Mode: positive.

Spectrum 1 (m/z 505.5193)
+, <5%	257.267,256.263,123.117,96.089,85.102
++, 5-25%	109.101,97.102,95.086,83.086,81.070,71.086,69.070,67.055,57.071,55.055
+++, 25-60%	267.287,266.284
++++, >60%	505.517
Ion formula probably C34H66NO+. What was isolated is the M+1 isotope of that ion. (p = 0.66). Collision energy 30.

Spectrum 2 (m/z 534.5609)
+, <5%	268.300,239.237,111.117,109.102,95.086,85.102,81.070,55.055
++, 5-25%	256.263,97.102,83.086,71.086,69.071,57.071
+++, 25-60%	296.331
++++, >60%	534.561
Likely formula C36H71NO ([M+H]+, ion C36H72NO+). (p = 0.89). Collision energy 30.
Fragment ions: 55.055: C4H7+; 57.071: C4H9+; 69.071: C5H9+; 71.086: C5H11+; 81.070: C6H9+; 83.086: C6H11+; 85.102: C6H13+; 95.086: C7H11+; 97.102: C7H13+; 109.102: C8H13+; 111.117: C8H15+; 239.237: C16H31O+; 256.263: C16H34NO+; 268.300: C18H38N+; 534.561: C36H72NO+ precursor
Candidates for C36H71NO [M+H]+, with the chance of each: CCCCCCCCC=CCCCCCCCCCCNC(=O)CCCCCCCCCCCCCCC (in silico) 15%; N-[(Z)-octadec-9-enyl]octadecanamide, CCCCCCCCC=CCCCCCCCCNC(=O)CCCCCCCCCCCCCCCCC 5%; not listed 80%

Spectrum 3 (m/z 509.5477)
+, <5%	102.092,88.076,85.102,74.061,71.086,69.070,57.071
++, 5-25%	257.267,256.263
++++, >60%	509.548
By mass alone: 102.092 C5H12NO+, 88.076 C4H10NO+, 85.102 C6H13+, 74.061 C3H8NO+, 71.086 C5H11+, 69.070 C5H9+, 57.071 C4H9+. Collision energy 30.

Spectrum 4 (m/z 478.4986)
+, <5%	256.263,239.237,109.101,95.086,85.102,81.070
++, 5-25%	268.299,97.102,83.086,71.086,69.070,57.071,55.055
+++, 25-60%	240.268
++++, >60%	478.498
Composition C32H64NO+; not identified further. Collision energy 30.

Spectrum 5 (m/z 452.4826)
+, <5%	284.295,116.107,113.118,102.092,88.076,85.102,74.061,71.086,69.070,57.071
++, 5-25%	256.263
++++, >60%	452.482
Likely formula C30H61NO ([M+H]+, ion C30H62NO+). Collision energy 30.

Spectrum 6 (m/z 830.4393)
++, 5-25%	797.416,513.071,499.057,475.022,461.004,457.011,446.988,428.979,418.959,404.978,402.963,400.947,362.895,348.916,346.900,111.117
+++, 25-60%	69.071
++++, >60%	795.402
By mass alone: 111.117 C8H15+, 69.071 C5H9+. Collision energy 30.

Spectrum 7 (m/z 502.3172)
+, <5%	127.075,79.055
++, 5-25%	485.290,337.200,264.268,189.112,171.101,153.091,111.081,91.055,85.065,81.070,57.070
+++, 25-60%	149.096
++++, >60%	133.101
Likely CCCc1ccc(C2OC(C(O)CO)C3OC(c4ccc(CCC)cc4)OC(CCC)C3O2)cc1 (C29H40O6, [M+NH4]+). Likely class: Benzene and substituted derivatives. (p = 0.80). Collision energy 30.
Fragment ions: 57.070: C4H9+; 79.055: C6H7+; 81.070: C6H9+; 85.065: C5H9O+; 91.055: C7H7+ benzyl/tropylium; 111.081: C7H11O+; 127.075: C7H11O2+; 133.101: C10H13+; 149.096: C10H13O+; 153.091: C9H13O2+; 171.101: C9H15O3+; 189.112: C9H17O4+
Candidates for C29H40O6 [M+NH4]+, with the chance of each: CCCc1ccc(C2OC(C(O)CO)C3OC(c4ccc(CCC)cc4)OC(CCC)C3O2)cc1 80%; not listed 20%

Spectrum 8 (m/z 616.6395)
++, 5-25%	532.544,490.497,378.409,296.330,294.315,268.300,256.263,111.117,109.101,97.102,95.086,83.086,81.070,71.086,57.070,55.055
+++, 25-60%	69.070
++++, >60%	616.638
Ion formula probably C42H82NO+. (p = 0.57). Collision energy 30.
Fragment ions: 55.055: C4H7+; 57.070: C4H9+; 69.070: C5H9+; 71.086: C5H11+; 81.070: C6H9+; 83.086: C6H11+; 95.086: C7H11+; 97.102: C7H13+; 109.101: C8H13+; 111.117: C8H15+; 616.638: C42H82NO+ precursor

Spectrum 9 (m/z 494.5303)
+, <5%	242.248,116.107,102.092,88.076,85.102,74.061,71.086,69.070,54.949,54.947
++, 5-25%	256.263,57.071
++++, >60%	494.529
Ion formula probably C33H68NO+. (p = 0.66). Collision energy 30.
Fragment ions: 57.071: C4H9+; 69.070: C5H9+; 71.086: C5H11+; 74.061: C3H8NO+; 85.102: C6H13+; 88.076: C4H10NO+; 102.092: C5H12NO+; 116.107: C6H14NO+; 494.529: C33H68NO+ precursor
Candidates for C33H67NO [M+H]+, with the chance of each: CCCCCCCCCCCCCCCCCNC(=O)CCCCCCCCCCCCCCC (in silico) 20%; not listed 80%

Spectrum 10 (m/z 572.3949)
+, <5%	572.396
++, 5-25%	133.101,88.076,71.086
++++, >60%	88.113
By mass alone: 88.113 C5H14N+, 88.076 C4H10NO+, 71.086 C5H11+. Collision energy 30.

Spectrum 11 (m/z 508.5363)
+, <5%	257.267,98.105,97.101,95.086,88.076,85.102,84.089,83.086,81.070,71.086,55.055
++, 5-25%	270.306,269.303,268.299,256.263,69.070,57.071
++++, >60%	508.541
Ion formula probably C34H68NO+. What was isolated is the M+2 isotope of that ion. Collision energy 30.

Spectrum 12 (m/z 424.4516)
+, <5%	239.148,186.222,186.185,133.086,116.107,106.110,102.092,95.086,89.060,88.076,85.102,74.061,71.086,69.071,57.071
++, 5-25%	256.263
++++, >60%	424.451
Composition C28H58NO+; not identified further. Collision energy 30.

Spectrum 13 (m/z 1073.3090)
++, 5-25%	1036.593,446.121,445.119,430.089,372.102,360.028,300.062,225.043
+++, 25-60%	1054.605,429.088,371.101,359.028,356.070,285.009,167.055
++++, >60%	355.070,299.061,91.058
Likely siloxane background ion. (p = 0.95). Collision energy 30.

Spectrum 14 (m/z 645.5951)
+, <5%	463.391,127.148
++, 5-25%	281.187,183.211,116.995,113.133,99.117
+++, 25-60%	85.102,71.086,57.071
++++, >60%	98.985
Ion formula probably C39H82O4P+. Likely class: Organic phosphoric acids and derivatives. (p = 0.67). Collision energy 30.
Fragment ions: 57.071: C4H9+; 71.086: C5H11+; 85.102: C6H13+; 98.985: H4O4P+; 99.117: C7H15+; 113.133: C8H17+; 127.148: C9H19+; 183.211: C13H27+; 463.391: C26H56O4P+
Candidates for C39H81O4P [M+H]+, with the chance of each: tris(11-methyldodecyl) phosphate, CC(C)CCCCCCCCCCOP(=O)(OCCCCCCCCCCC(C)C)OCCCCCCCCCCC(C)C 9%; tritridecyl phosphate, CCCCCCCCCCCCCOP(=O)(OCCCCCCCCCCCCC)OCCCCCCCCCCCCC 6%; not listed 85%

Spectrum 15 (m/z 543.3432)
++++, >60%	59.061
Composition C31H47N2O6+; not identified further. Another ion of the same compound would help confirm this. (p = 0.97). Collision energy 30.
Fragment ions: 59.061: C2H7N2+

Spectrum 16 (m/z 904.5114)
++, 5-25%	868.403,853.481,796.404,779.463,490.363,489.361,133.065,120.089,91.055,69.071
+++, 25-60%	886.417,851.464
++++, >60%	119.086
By mass alone: 119.086 C9H11+, 91.055 C7H7+, 69.071 C5H9+. Collision energy 30.

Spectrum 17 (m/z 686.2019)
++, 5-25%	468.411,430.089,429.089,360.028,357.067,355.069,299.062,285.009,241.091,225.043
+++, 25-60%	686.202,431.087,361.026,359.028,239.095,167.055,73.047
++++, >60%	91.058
Likely siloxane background ion. (p = 0.95). Collision energy 30.

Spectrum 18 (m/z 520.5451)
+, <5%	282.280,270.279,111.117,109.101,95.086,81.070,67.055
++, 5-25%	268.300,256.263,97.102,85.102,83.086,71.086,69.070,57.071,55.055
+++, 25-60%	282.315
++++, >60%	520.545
Ion formula probably C35H70NO+. (p = 0.76). Collision energy 30.
Fragment ions: 55.055: C4H7+; 57.071: C4H9+; 67.055: C5H7+; 69.070: C5H9+; 71.086: C5H11+; 81.070: C6H9+; 83.086: C6H11+; 85.102: C6H13+; 95.086: C7H11+; 97.102: C7H13+; 109.101: C8H13+; 111.117: C8H15+; 256.263: C16H34NO+; 282.280: C18H36NO+; 520.545: C35H70NO+ precursor

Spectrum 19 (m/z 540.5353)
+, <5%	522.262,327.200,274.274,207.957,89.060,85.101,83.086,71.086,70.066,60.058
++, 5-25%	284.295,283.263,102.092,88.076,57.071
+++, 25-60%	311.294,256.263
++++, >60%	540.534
Composition C34H70NO3+; not identified further. Collision energy 30.

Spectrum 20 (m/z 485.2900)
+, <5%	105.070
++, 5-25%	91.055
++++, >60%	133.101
Likely CCCc1ccc(C2OC(C(O)CO)C3OC(c4ccc(CCC)cc4)OC(CCC)C3O2)cc1 (C29H40O6, [M+H]+). Likely class: Benzene and substituted derivatives. (p = 0.87). Collision energy 30.
Fragment ions: 91.055: C7H7+ benzyl/tropylium; 105.070: C8H9+; 133.101: C10H13+
Candidates for C29H40O6 [M+H]+, with the chance of each: CCCc1ccc(C2OC(C(O)CO)C3OC(c4ccc(CCC)cc4)OC(CCC)C3O2)cc1 87%; not listed 13%

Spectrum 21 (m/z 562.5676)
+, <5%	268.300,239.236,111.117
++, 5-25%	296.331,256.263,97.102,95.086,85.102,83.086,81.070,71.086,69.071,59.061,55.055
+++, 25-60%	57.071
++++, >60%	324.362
By mass alone: 97.102 C7H13+, 95.086 C7H11+, 85.102 C6H13+, 83.086 C6H11+, 81.070 C6H9+, 71.086 C5H11+, 69.071 C5H9+, 59.061 C2H7N2+, 57.071 C4H9+, 55.055 C4H7+. Collision energy 30.

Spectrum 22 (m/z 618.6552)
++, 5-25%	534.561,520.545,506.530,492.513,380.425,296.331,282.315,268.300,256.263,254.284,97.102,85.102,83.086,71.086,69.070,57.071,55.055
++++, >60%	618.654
Ion formula probably C42H84NO+. Collision energy 30.

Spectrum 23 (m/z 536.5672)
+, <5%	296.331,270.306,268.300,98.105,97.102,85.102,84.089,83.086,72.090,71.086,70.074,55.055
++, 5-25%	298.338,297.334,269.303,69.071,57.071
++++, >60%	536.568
Ion formula probably C36H72NO+. What was isolated is the M+2 isotope of that ion. Collision energy 30.

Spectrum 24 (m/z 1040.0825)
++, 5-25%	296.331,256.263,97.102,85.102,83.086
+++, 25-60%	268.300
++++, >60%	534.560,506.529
By mass alone: 97.102 C7H13+, 85.102 C6H13+, 83.086 C6H11+. Collision energy 30.

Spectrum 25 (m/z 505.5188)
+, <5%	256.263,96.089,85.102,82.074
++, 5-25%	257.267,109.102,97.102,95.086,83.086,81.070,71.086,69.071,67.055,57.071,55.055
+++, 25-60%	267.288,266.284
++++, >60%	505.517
Ion formula probably C34H66NO+. What was isolated is the M+1 isotope of that ion. (p = 0.83). Collision energy 30.
